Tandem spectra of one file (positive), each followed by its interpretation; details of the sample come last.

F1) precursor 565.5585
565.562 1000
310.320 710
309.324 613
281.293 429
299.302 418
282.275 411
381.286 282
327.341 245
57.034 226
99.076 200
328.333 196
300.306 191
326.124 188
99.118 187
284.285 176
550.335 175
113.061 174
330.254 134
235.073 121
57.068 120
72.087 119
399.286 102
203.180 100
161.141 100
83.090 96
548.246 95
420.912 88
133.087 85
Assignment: Ion formula C36H73N2O2+; adduct and structure open. A better scan would help confirm this. RT 181 s.

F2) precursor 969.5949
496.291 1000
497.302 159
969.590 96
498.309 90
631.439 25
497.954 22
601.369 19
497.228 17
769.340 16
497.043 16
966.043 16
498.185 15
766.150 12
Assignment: Best ion formula, uncertain: C56H88N2NaO6P2+. Another ion of the same compound would help confirm this. RT 177 s.

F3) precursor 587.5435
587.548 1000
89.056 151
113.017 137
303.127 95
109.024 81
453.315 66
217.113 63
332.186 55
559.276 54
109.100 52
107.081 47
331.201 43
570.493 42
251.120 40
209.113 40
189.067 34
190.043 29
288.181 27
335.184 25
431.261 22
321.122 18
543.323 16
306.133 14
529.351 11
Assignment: Best ion formula, uncertain: C36H72N2NaO2+. Another ion of the same compound would help confirm this. RT 183 s.

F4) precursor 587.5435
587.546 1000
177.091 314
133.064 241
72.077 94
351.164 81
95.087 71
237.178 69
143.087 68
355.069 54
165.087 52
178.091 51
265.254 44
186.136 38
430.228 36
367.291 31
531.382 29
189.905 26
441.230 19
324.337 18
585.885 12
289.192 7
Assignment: Best ion formula, uncertain: C36H72N2NaO2+. Another ion of the same compound would help confirm this. RT 179 s.

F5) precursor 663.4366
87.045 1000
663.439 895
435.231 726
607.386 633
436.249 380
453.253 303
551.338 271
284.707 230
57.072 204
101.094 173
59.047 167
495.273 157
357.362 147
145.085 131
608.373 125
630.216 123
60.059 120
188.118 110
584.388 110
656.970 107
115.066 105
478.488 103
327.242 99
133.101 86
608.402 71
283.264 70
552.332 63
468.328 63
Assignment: Fragments with one fitting formula: 87.045 C4H7O2+, 59.047 C3H7O+. RT 186 s.

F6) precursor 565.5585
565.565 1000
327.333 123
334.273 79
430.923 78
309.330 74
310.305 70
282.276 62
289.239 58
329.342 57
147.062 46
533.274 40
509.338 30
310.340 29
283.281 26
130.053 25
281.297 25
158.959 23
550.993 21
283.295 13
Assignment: Ion formula C36H73N2O2+; adduct and structure open. A better scan would help confirm this. RT 181 s.

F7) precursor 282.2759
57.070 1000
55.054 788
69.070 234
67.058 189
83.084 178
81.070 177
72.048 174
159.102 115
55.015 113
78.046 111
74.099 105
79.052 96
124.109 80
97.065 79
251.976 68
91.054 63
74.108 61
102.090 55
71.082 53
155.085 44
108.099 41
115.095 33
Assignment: Ion formula C18H36NO+; adduct and structure open. A better scan would help confirm this. RT 181 s.
Fragment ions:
55.054 = C4H7+
57.070 = C4H9+
69.070 = C5H9+
81.070 = C6H9+
83.084 = C6H11+ loss of C12H25NO
91.054 = C7H7+ loss of C11H29NO
97.065 = C6H9O+ loss of C12H27N
102.090 = C5H12NO+ loss of C13H24

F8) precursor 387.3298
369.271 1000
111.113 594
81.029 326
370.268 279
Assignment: Ion formula C23H44N2NaO+; adduct and structure open. Another ion of the same compound would help confirm this. RT 183 s.

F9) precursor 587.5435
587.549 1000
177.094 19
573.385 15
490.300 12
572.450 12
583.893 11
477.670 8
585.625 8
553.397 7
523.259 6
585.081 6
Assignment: Best ion formula, uncertain: C36H72N2NaO2+. Another ion of the same compound would help confirm this. RT 179 s.

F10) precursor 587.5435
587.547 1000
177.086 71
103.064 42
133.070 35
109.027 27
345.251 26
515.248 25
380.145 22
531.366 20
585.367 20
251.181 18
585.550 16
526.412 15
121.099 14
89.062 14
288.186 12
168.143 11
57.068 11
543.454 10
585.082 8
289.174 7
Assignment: Best ion formula, uncertain: C36H72N2NaO2+. Another ion of the same compound would help confirm this. RT 181 s.

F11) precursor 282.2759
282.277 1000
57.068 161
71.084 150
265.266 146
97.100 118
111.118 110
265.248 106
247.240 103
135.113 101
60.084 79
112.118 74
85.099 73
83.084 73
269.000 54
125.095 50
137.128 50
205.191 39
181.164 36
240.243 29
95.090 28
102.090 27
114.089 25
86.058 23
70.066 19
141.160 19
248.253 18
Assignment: Best ion formula, uncertain: C18H36NO+. RT 181 s.

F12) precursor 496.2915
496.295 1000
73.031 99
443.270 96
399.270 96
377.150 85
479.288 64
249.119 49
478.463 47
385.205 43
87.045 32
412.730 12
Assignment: Best ion formula, uncertain: C28H44NNaO3P+. Another ion of the same compound would help confirm this. RT 179 s.

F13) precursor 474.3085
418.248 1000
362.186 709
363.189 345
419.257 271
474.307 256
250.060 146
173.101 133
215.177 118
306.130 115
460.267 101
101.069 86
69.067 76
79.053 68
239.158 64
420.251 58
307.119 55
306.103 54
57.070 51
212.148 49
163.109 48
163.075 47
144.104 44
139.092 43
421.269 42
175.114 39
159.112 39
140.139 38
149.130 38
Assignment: Best ion formula, uncertain: C28H45NO3P+. RT 179 s.
Fragment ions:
57.070 = C4H9+
79.053 = C6H7+
215.177 = C16H23+
250.060 = C12H13NO3P+
362.186 = C20H29NO3P+ loss of C8H16
418.248 = C24H37NO3P+ loss of C4H8
474.307 = precursor
Possible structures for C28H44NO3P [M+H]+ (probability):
CC(C)(C)c1ccc(OP(N)(=O)Oc2ccc(C(C)(C)C)cc2C(C)(C)C)c(C(C)(C)C)c1 (in silico) (13%)
something else (87%)

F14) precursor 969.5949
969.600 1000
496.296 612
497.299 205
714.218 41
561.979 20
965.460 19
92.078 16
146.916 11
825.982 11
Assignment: C56H88N2NaO6P2+; most likely C28H44NO3P as [2M+Na]+. No structure assigned. Another ion of the same compound would help confirm this. RT 177 s.

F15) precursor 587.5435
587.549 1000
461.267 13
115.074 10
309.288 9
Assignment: Best ion formula, uncertain: C36H72N2NaO2+. Another ion of the same compound would help confirm this. RT 181 s.
Fragment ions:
115.074 = C6H11O2+
587.549 = precursor

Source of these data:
Organism or sample type: Antarctic bacteria
Acquired on: Agilent QTOF
This injection: medium: SBD; treatment: untreated control
Data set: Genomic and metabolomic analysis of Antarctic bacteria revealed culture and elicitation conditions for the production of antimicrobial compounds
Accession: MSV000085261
